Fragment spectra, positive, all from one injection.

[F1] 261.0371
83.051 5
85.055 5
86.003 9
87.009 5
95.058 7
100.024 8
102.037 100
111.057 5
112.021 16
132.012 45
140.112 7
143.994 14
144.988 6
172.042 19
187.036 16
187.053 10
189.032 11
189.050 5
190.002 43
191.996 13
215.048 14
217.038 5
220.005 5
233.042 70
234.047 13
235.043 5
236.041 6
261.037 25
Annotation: Best ion formula, uncertain: C9H13N2O3S2+. Observed at 546 s.
Peak assignments: 87.009: C3H3O3+ | 102.037: C4H8NS+ | 112.021: C5H6NS+ | 132.012: C4H6NO2S+ | 143.994: C5H6NS2+ | 144.988: C4H5N2S2+ | 172.042: C7H10NO2S+ (C2H3NOS lost) | 187.036: C7H11N2S2+ (C2H2O3 lost) | 187.053: C7H11N2O2S+ (C2H2OS lost) | 189.032: C6H9N2O3S+ (C3H4S lost) | 189.050: C7H13N2S2+ (C2O3 lost) | 215.048: C8H11N2O3S+ (CH2S lost) | 233.042: C8H13N2O2S2+ (CO lost) | 261.037: precursor

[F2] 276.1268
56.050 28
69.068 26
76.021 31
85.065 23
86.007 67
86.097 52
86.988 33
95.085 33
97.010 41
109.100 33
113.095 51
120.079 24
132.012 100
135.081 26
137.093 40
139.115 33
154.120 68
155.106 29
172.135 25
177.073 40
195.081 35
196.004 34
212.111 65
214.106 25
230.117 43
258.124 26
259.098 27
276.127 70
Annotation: Tentatively 2-(7-carboxyheptyl)-1,3-thiazolidine-4-carboxylic acid, O=C(O)CCCCCCCC1NC(C(=O)O)CS1 (C12H21NO4S, [M+H]+). Observed at 557 s.
Peak assignments: 56.050: C3H6N+ | 76.021: C2H6NS+ | 85.065: C5H9O+ | 86.007: C3H4NS+ | 86.097: C5H12N+ | 95.085: C7H11+ | 97.010: C5H5S+ | 109.100: C8H13+ | 120.079: C8H10N+ | 132.012: C4H6NO2S+ | 155.106: C9H15O2+ | 177.073: C11H13S+ (CH9NO4 lost) | 212.111: C11H18NOS+ (CH2O2 + H2O lost) | 214.106: C10H16NO4+ (C2H6S lost) | 259.098: C12H19O4S+ (NH3 lost) | 276.127: precursor
Candidates for C12H21NO4S [M+H]+, with the chance of each: 2-(7-carboxyheptyl)-1,3-thiazolidine-4-carboxylic acid, O=C(O)CCCCCCCC1NC(C(=O)O)CS1 (62%) | other (38%)

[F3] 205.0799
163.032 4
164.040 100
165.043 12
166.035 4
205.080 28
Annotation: C11H13N2S+; most likely C11H12N2S as [M+H]+. No structure assigned. Observed at 585 s.
Peak assignments: 163.032: C8H7N2S+ (C3H6 lost) | 164.040: C8H8N2S+• | 205.080: precursor
Candidates for C11H12N2S [M+H]+, with the chance of each: 1-methyl-2-prop-2-enylsulfanylbenzimidazole, C=CCSc1nc2ccccc2n1C (21%) | other (79%)

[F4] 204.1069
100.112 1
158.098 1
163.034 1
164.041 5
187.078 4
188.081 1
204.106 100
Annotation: Mass differences fit NH3 to 187.078. Low-mass fragments fit 100.112 C6H14N+. Observed at 592 s.

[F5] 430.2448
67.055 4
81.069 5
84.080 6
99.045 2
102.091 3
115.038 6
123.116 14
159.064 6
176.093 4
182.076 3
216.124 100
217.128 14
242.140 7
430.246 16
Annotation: Low-mass fragments fit 123.116 C9H15+, 84.080 C5H10N+. Observed at 599 s.

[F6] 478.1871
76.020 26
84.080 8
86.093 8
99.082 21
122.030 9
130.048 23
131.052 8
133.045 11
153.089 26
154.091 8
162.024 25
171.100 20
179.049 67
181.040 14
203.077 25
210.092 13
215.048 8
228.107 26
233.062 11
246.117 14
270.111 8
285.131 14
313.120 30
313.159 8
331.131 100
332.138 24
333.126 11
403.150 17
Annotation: C19H32N3O9S+; most likely C19H31N3O9S as [M+H]+. No structure assigned. Class: Carboxylic acids and derivatives. A better scan would help confirm this. Observed at 601 s.
Peak assignments: 76.020: C2H6NS+ | 84.080: C5H10N+ | 153.089: C7H11N3O+• | 162.024: C8H6N2S+• | 171.100: C9H15O3+ | 179.049: C13H7O+ | 203.077: C12H13NS+• | 210.092: C14H12NO+ | 228.107: C7H18NO7+ | 246.117: C14H18N2S+• | 331.131: C14H23N2O5S+ | 332.138: C11H26NO8S+ | 333.126: C17H21N2O3S+ | 403.150: C17H27N2O7S+ (C2H5NO2 lost)

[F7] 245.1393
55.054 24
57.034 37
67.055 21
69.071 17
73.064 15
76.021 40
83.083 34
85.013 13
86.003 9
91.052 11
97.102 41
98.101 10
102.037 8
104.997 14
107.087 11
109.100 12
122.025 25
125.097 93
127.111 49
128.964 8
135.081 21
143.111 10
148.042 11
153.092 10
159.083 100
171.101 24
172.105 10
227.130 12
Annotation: Best ion formula, uncertain: C12H21O5+. Observed at 608 s.

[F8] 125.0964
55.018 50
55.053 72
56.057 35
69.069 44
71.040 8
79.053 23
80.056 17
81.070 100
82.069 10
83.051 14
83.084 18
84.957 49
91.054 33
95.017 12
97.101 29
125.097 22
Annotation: C8H13O+; most likely C8H12O as [M+H]+. No structure assigned. Observed at 635 s.
Peak assignments: 55.018: C3H3O+ (C5H10 lost) | 55.053: C4H7+ (C4H6O lost) | 69.069: C5H9+ (C3H4O lost) | 81.070: C6H9+ (C2H4O lost) | 91.054: C7H7+ (CH6O lost) | 97.101: C7H13+ (CO lost) | 125.097: precursor

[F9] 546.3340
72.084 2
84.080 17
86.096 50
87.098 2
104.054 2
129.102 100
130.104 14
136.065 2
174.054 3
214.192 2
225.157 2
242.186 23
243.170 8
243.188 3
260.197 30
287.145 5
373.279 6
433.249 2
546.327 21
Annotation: Low-mass fragments fit 86.096 C5H12N+, 84.080 C5H10N+. Observed at 641 s.

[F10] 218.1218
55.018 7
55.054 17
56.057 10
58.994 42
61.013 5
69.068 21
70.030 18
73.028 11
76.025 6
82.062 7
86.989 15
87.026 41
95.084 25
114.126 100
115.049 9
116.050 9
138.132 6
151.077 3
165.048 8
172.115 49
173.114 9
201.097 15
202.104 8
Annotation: Best ion formula, uncertain: C10H20NO2S+. The call may need more than this one scan. Observed at 668 s.

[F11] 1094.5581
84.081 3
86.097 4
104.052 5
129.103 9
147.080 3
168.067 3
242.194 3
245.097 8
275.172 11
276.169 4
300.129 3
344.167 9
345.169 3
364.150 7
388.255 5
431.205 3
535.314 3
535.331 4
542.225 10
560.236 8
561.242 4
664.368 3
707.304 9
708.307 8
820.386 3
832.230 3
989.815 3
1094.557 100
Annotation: Low-mass fragments fit 86.097 C5H12N+, 84.081 C5H10N+. Observed at 673 s.

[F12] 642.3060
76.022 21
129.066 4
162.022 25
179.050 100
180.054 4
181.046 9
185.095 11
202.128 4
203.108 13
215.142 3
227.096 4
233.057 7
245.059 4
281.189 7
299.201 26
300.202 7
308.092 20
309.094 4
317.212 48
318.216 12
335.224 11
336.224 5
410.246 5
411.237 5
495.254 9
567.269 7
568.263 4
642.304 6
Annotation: C30H48N3O10S+; most likely C30H47N3O10S as [M+H]+. No structure assigned. Observed at 726 s.
Peak assignments: 76.022: C2H6NS+ | 162.022: C5H8NO3S+ | 179.050: C13H7O+ | 181.046: C4H9N2O6+ | 185.095: C13H13O+ | 203.108: C13H15O2+ | 233.057: C11H9N2O4+ | 299.201: C20H27O2+ | 335.224: C17H35O4S+ | 495.254: C25H39N2O6S+ | 567.269: C28H43N2O8S+ (C2H5NO2 lost) | 642.304: precursor
Candidates for C30H47N3O10S [M+H]+, with the chance of each: prostaglandin A2-S-(R)-glutathione, CCCCCC(O)C=CC1C(SCC(NC(=O)CCC(N)C(=O)O)C(=O)NCC(=O)O)CC(=O)C1CC=CCCCC(=O)O (14%) | prostaglandin J2-S-(S)-glutathione, CCCCCC(O)C=CC1C(=O)CC(SCC(NC(=O)CCC(N)C(=O)O)C(=O)NCC(=O)O)C1CC=CCCCC(=O)O (10%) | CCCCCC(=O)CC(SCC(NC(=O)CCC(N)C(=O)O)C(=O)NCC(=O)O)C1C(=O)CCC1CC=CCCCC(=O)O (in silico) (3%) | other (73%)

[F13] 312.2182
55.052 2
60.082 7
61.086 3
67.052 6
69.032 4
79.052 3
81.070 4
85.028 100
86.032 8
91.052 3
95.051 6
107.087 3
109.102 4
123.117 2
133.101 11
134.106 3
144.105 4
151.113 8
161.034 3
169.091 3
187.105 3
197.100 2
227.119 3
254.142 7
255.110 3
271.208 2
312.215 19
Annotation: Composition C17H30NO4+; not identified further. Class: Fatty Acyls. A better scan would help confirm this. Observed at 731 s.
Peak assignments: 81.070: C6H9+ | 85.028: C4H5O2+ | 133.101: C10H13+ | 312.215: precursor

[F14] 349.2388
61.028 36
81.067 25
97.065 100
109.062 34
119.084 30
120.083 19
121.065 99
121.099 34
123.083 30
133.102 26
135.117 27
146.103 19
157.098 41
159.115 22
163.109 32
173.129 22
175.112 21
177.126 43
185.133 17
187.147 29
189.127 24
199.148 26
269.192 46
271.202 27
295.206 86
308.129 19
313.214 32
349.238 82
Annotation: Composition C21H33O4+; not identified further. A better scan would help confirm this. Observed at 734 s.

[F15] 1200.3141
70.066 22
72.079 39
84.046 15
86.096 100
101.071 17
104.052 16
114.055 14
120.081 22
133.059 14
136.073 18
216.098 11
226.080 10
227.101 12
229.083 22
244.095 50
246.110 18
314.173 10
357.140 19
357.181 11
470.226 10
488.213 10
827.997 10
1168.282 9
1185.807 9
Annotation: Low-mass fragments fit 120.081 C8H10N+, 114.055 C5H8NO2+, 101.071 C4H9N2O+, 86.096 C5H12N+, 70.066 C4H8N+. Observed at 753 s.

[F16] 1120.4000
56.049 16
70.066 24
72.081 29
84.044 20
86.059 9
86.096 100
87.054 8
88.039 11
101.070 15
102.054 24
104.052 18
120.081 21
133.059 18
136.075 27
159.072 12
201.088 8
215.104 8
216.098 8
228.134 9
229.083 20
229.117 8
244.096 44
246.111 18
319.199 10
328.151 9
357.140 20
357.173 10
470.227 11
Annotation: Low-mass fragments fit 120.081 C8H10N+, 102.054 C4H8NO2+, 101.070 C4H9N2O+, 88.039 C3H6NO2+, 86.096 C5H12N+, 86.059 C4H8NO+, 84.044 C4H6NO+, 72.081 C4H10N+, 56.049 C3H6N+. Observed at 761 s.

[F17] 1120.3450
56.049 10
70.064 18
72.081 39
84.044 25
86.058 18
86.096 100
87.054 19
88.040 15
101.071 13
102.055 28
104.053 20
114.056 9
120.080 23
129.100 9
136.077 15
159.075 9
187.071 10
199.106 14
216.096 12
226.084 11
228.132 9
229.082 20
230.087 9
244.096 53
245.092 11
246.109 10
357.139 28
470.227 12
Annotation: Low-mass fragments fit 120.080 C8H10N+, 102.055 C4H8NO2+, 101.071 C4H9N2O+, 88.040 C3H6NO2+, 87.054 C3H7N2O+, 86.096 C5H12N+, 84.044 C4H6NO+, 72.081 C4H10N+, 70.064 C4H8N+, 56.049 C3H6N+. Observed at 768 s.

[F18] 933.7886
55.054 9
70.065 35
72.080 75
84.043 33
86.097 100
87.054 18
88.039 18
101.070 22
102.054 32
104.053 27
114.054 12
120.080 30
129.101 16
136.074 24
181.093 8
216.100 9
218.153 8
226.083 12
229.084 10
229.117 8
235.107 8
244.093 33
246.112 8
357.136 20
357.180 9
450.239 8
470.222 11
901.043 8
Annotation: Low-mass fragments fit 120.080 C8H10N+, 102.054 C4H8NO2+, 101.070 C4H9N2O+, 88.039 C3H6NO2+, 86.097 C5H12N+, 72.080 C4H10N+, 70.065 C4H8N+, 55.054 C4H7+. Observed at 778 s.

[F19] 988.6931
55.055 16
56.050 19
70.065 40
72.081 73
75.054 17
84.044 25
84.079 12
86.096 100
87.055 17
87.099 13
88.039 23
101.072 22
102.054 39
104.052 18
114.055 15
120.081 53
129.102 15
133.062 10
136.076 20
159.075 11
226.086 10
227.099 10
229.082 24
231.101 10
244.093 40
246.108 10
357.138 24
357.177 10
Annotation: Low-mass fragments fit 129.102 C6H13N2O+, 120.081 C8H10N+, 114.055 C5H8NO2+, 102.054 C4H8NO2+, 88.039 C3H6NO2+, 87.055 C3H7N2O+, 86.096 C5H12N+, 84.044 C4H6NO+, 75.054 C2H7N2O+, 72.081 C4H10N+, 70.065 C4H8N+, 56.050 C3H6N+, 55.055 C4H7+. Observed at 784 s.

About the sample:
Species: Homo sapiens
Mass spectrometer: 6545 Q-TOF LC/MS
Material: lung cancer cell lysate
Strain: A549
Dataset: Metabolomics Workbench ST001610 - GNPS Control (DMSO 0.1%; v/v) and 10 uM DRB18 treated A549 lung cancer cells in vitro for 48 hours
